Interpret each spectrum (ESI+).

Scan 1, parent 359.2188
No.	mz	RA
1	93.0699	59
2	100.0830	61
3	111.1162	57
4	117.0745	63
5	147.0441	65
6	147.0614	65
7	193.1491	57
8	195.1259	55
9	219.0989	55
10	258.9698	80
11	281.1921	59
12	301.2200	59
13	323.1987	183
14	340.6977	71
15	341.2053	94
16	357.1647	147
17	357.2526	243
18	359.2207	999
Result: Best ion formula, uncertain: C20H32NaO4+. Retention time: 278 s.

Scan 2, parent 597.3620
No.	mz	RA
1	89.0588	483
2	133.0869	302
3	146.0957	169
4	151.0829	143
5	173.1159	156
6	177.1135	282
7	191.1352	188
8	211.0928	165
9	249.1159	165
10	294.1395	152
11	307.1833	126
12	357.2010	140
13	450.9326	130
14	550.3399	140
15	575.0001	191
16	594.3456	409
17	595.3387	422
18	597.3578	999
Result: Small ions: 146.0957 C10H12N+. Retention time: 281 s.

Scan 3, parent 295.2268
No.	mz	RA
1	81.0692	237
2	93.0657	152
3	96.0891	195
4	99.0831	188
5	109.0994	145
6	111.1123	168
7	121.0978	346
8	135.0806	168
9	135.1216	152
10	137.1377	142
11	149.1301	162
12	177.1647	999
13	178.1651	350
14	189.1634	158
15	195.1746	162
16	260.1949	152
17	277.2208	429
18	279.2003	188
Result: Ion formula C18H31O3+; adduct and structure open. Much of the strong signal is not assigned to this ion. Retention time: 280 s.

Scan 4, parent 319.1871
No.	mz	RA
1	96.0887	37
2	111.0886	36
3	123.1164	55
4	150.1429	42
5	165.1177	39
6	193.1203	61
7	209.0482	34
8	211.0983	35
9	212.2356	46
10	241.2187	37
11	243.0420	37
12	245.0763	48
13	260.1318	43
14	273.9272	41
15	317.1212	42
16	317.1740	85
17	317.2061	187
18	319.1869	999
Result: Small ions: 123.1164 C9H15+. Retention time: 284 s.

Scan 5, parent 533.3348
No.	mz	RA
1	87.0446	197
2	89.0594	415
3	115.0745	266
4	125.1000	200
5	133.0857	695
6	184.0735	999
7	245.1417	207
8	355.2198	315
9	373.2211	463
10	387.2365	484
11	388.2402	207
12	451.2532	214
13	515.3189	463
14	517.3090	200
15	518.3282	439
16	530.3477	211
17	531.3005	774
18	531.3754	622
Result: Small ions: 89.0594 C4H9O2+, 87.0446 C4H7O2+. Often a marker: 89.0594 (polyethylene glycol unit); isomers are possible. Retention time: 282 s.

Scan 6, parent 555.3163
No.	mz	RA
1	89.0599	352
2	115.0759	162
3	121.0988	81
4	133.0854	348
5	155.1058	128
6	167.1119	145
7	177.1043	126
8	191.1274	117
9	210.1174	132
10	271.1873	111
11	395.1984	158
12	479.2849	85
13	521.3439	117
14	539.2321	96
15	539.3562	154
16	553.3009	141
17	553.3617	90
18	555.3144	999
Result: Best ion formula, uncertain: C27H48NaO10+. This ion alone may not settle the call. Retention time: 282 s.

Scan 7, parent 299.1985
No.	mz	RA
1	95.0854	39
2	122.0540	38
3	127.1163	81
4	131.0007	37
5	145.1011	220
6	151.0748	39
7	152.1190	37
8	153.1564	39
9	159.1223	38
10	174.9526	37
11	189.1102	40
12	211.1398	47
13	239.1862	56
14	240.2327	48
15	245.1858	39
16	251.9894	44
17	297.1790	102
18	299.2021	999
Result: Small ions: 145.1011 C11H13+, 95.0854 C7H11+. Retention time: 286 s.

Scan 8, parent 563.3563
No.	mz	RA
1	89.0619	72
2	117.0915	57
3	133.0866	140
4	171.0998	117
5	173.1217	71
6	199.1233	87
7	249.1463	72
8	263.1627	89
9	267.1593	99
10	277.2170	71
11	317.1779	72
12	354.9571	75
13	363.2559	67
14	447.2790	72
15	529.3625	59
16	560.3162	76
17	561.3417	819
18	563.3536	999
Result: Best ion formula, uncertain: C30H52NaO8+. Retention time: 278 s.

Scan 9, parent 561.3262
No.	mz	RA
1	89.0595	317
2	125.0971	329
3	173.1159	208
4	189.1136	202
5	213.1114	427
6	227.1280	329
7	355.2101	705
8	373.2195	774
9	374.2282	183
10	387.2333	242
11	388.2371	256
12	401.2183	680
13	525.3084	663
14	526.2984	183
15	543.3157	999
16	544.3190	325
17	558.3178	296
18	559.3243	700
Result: Best ion formula, uncertain: C28H49O11+. A better scan would help confirm this. Retention time: 288 s.

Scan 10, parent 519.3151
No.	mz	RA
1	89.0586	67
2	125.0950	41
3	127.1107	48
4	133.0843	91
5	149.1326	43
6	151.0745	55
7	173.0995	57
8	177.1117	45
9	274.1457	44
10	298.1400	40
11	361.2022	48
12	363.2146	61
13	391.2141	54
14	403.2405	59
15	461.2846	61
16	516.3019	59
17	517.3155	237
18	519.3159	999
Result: Best ion formula, uncertain: C24H48NaO10+. This ion alone may not settle the call. Retention time: 288 s.

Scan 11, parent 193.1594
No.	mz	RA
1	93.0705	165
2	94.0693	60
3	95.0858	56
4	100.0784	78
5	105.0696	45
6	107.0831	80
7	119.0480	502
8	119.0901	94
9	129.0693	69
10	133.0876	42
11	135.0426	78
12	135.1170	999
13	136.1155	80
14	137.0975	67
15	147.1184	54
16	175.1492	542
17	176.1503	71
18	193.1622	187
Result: Likely formula C13H20O ([M+H]+, ion C13H21O+). A better scan would help confirm this. Estimated probability 0.74. Retention time: 273 s.
Possible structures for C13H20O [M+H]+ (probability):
- 1-(3-methyl-6-prop-1-en-2-ylcyclohex-2-en-1-yl)propan-2-one, C=C(C)C1CCC(C)=CC1CC(C)=O: 8%
- CC(=O)CCC1=C(C)C=CCC1(C)C: 7%
- other: 85%
Assigned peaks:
- 135.1170 C10H15+ (loss of C3H6O)
- 105.0696 C8H9+ (loss of C5H12O)
- 95.0858 C7H11+ (loss of C6H10O)
- 93.0705 C7H9+

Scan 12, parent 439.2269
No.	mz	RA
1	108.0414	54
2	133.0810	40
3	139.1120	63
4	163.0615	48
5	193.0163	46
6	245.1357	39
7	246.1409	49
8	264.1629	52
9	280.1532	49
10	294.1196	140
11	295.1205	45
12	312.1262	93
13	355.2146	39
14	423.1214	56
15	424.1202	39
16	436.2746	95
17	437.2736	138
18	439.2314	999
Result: Small ions: 139.1120 C9H15O+. Retention time: 269 s.

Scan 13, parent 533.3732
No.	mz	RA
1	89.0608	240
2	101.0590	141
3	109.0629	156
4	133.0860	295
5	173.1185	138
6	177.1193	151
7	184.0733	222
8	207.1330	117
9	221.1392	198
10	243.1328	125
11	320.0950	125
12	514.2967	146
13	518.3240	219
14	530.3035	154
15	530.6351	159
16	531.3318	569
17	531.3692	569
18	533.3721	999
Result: No annotation. Retention time: 285 s.

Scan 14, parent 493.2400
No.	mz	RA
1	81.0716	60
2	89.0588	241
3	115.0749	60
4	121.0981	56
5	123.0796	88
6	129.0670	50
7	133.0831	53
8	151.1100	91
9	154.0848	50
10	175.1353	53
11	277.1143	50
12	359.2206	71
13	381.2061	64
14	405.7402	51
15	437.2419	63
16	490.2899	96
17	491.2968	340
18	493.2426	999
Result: Best ion formula, uncertain: C24H38NaO9+. This ion alone may not settle the call. Retention time: 276 s.

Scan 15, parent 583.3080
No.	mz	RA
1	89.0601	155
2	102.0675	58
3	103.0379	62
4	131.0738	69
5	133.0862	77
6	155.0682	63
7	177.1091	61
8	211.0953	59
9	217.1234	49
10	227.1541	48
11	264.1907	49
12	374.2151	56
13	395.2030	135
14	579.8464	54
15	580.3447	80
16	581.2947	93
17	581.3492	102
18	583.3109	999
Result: Ion formula C28H48NaO11+; adduct and structure open. This ion alone may not settle the call. Retention time: 289 s.

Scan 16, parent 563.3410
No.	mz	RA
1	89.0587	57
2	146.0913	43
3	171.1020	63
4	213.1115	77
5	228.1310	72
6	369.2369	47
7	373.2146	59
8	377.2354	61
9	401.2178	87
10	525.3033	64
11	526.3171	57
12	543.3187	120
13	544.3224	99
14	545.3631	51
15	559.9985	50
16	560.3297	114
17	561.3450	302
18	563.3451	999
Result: Small ions: 171.1020 C9H15O3+. Retention time: 290 s.

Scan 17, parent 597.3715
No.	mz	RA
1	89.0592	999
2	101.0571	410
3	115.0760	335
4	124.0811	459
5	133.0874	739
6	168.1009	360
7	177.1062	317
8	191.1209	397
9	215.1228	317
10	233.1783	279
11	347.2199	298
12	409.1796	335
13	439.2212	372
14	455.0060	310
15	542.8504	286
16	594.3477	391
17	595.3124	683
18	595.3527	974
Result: Small ions: 115.0760 C6H11O2+, 89.0592 C4H9O2+. Often a marker: 89.0592 (polyethylene glycol unit); isomers are possible. Retention time: 285 s.

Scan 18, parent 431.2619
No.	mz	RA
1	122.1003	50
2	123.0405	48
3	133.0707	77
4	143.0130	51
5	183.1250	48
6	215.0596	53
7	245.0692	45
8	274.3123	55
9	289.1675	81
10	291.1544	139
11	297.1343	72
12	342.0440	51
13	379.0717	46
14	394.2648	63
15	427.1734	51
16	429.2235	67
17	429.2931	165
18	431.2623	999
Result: Ion formula C20H40NaO8+; adduct and structure open. This ion alone may not settle the call. Retention time: 285 s.

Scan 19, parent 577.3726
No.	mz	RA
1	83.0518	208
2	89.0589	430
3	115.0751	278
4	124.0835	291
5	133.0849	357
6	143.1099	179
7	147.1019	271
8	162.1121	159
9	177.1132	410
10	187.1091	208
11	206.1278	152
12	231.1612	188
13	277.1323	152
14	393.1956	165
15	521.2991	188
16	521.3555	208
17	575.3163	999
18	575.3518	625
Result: Small ions: 147.1019 C7H15O3+, 115.0751 C6H11O2+, 89.0589 C4H9O2+. Often a marker: 89.0589 (polyethylene glycol unit); isomers are possible. Retention time: 280 s.

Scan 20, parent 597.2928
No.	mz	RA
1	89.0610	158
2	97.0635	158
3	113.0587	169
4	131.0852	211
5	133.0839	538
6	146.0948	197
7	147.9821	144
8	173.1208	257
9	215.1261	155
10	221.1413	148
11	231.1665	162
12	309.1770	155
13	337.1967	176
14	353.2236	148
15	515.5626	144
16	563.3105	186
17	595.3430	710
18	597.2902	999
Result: Small ions: 131.0852 C10H11+. Retention time: 284 s.

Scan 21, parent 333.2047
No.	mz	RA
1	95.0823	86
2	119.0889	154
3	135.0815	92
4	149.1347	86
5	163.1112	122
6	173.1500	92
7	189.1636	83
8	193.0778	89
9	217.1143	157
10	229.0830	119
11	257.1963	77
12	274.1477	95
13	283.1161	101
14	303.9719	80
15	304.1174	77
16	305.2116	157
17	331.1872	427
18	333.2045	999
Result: Best ion formula, uncertain: C20H29O4+. A better scan would help confirm this. Retention time: 267 s.

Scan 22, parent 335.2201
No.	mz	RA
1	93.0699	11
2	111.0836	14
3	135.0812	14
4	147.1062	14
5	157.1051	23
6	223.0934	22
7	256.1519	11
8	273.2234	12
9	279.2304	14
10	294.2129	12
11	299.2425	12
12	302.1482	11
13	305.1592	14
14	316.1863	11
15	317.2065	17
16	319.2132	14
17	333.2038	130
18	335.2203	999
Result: Likely formula C18H32O4 ([M+Na]+, ion C18H32NaO4+). Retention time: 279 s.

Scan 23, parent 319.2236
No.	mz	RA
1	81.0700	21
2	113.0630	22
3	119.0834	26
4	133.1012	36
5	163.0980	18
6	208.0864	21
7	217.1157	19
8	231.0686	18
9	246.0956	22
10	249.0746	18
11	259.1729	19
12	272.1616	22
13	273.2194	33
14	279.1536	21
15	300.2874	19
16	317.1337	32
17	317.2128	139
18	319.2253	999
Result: Best ion formula, uncertain: C18H32NaO3+. This ion alone may not settle the call. Retention time: 283 s.

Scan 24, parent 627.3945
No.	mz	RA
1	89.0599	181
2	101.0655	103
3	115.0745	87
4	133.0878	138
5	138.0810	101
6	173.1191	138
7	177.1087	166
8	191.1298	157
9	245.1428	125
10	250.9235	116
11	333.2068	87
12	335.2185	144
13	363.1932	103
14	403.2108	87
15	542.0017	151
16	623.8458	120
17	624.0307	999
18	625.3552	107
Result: Small ions: 89.0599 C4H9O2+. Often a marker: 89.0599 (polyethylene glycol unit); isomers are possible. Retention time: 267 s.

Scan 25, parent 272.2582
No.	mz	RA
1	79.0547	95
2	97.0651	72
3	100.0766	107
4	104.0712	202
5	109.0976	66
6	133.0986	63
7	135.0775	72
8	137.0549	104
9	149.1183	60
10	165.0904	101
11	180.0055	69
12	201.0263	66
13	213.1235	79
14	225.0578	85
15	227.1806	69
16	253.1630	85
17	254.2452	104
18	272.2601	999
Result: Small ions: 104.0712 C4H10NO2+. Retention time: 287 s.
